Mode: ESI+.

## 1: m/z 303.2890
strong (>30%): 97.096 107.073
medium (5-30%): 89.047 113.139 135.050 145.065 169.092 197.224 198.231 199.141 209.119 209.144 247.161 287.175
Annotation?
Tentative composition C18H39O3+. This scan alone may not settle the call. Some main peaks are unassigned, so the spectrum may be mixed. RT 449 s.

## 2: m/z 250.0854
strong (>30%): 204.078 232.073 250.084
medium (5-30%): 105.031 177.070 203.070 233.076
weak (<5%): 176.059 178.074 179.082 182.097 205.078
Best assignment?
Tentative composition C16H12NO2+. This scan alone may not settle the call. RT 442 s.

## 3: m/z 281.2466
strong (>30%): 245.225 [C18H29+ (2 H2O lost)] 263.238 [C18H31O+ (H2O lost)]
medium (5-30%): 83.087 95.086 [C7H11+ (C11H22O2 lost)] 96.088 97.098 107.087 111.122 121.100 [C9H13+ (C9H20O2 lost)] 123.082 125.127 135.113 137.093 141.134 149.132 [C11H17+ (C7H16O2 lost)] 151.141 161.137 165.127 [C11H17O+ (C7H16O lost)] 171.133 179.139 179.176 189.165 199.165 207.170 211.166 221.227 [C16H29+ (C2H4O2 lost)] 246.227 264.234
Best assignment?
The ion is C18H33O2+. This scan alone may not settle the call. Confidence 0.97. RT 446 s.

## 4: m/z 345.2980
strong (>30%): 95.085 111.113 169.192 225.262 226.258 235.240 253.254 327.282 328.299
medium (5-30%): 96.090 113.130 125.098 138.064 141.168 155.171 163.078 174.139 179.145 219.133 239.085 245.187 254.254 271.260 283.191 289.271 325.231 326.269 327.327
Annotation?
Tentative composition C20H41O4+. Some main peaks are unassigned, so the spectrum may be mixed. RT 450 s.

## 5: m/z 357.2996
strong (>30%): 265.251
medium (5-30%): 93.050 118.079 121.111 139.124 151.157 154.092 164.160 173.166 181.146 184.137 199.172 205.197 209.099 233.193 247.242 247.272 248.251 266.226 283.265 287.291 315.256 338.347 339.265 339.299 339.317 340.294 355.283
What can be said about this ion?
Tentative composition C21H41O4+. Some main peaks are unassigned, so the spectrum may be mixed. RT 449 s.

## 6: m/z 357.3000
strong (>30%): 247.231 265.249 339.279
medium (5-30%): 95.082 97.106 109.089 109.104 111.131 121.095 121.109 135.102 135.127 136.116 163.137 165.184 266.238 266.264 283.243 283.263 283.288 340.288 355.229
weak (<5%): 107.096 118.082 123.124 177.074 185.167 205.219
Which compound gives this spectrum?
C21H41O4+; most likely C21H40O4 as [M+H]+. No structure assigned. Some main peaks are unassigned, so the spectrum may be mixed. RT 444 s.

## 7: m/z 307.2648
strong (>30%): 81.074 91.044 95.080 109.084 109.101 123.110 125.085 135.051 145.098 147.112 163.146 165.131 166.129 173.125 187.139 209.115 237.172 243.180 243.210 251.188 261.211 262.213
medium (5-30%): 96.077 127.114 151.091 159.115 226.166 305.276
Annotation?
The ion is C20H35O2+. This scan alone may not settle the call. Some main peaks are unassigned, so the spectrum may be mixed. RT 429 s.

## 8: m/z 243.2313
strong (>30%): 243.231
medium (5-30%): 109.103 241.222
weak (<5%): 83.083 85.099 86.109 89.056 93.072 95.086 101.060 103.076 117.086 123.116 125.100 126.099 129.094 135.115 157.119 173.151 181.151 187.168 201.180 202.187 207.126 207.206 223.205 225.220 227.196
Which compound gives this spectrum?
C15H31O2+; most likely C15H30O2 as [M+H]+. No structure assigned. RT 437 s.

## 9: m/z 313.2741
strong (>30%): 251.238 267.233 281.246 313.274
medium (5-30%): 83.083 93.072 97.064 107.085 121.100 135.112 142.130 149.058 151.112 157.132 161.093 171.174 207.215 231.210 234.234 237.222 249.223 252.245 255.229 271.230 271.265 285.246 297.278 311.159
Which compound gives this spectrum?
Tentative composition C19H37O3+. RT 452 s.

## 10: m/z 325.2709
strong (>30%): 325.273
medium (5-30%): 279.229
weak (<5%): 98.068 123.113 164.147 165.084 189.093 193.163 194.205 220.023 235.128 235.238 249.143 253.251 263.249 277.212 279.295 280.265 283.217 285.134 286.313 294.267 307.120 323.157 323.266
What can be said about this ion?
Tentative composition C20H37O3+. This scan alone may not settle the call. RT 449 s.

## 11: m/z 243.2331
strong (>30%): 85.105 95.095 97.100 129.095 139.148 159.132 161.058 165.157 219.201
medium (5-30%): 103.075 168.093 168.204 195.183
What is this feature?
Small ions: 139.148 C10H19+. RT 439 s.

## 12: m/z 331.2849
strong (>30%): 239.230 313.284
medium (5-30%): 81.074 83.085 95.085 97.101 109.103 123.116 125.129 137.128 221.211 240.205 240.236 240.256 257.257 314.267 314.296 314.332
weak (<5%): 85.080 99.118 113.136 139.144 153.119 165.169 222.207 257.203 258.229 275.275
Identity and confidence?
The ion is C19H39O4+. This scan alone may not settle the call. Some main peaks are unassigned, so the spectrum may be mixed. RT 436 s.

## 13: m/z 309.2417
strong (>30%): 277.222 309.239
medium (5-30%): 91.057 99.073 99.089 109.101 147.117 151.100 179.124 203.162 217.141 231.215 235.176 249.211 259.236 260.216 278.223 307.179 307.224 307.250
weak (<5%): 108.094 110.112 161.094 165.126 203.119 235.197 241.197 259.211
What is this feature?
Tentative composition C19H33O3+. Some main peaks are unassigned, so the spectrum may be mixed. RT 424 s.

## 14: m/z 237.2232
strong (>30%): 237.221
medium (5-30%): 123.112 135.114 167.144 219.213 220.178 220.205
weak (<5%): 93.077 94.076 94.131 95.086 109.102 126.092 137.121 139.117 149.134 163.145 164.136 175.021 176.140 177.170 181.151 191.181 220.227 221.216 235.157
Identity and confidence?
Neutral losses: H2O to 219.213, C2H6O to 191.181. Small ions: 167.144 C11H19O+, 109.102 C8H13+, 95.086 C7H11+. RT 432 s.

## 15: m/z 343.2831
strong (>30%): 233.227 [C17H29+ (C3H10O4 lost)] 251.237 [C17H31O+ (C3H8O3 lost)] 325.275 [C20H37O3+ (H2O lost)]
medium (5-30%): 95.088 101.106 109.099 111.078 121.101 [C9H13+] 135.119 137.131 [C10H17+] 145.108 149.136 151.114 157.169 163.082 171.147 191.191 195.192 199.176 214.954 234.229 252.241 252.272 269.238 287.168 326.284 341.364 343.279
Identity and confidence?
Tentatively the lipid MG 17:1 (C20H38O4, [M+H]+). Confidence 0.75. RT 424 s.

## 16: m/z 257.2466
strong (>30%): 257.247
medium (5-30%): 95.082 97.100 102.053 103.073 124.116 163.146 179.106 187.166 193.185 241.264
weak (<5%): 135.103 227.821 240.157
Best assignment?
Tentative composition C16H33O2+. RT 450 s.

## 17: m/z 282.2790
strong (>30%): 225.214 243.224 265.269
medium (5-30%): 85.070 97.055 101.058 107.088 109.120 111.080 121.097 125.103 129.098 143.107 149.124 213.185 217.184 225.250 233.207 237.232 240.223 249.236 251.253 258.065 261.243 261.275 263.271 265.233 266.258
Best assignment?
Tentative composition C18H36NO+. Some main peaks are unassigned, so the spectrum may be mixed. RT 439 s.

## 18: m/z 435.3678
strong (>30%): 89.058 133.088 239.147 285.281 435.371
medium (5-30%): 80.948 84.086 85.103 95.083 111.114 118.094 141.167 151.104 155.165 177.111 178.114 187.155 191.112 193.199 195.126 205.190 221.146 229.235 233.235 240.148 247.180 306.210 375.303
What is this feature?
C24H51O6+; most likely C24H50O6 as [M+H]+. No structure assigned. Some main peaks are unassigned, so the spectrum may be mixed. RT 446 s.

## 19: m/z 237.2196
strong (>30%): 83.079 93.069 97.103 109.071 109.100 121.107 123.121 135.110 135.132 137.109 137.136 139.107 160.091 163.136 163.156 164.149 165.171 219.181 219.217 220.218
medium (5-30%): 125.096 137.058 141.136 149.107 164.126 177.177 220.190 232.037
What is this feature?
Small ions: 93.069 C7H9+. RT 433 s.

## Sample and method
Organism or sample type: Homo sapiens
Acquired on: maXis
Preparation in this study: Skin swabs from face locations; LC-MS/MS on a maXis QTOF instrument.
Sample metadata: treatment: no cleanser (washout, water only); time: end of washout, week 4; material: facial skin swab
Project: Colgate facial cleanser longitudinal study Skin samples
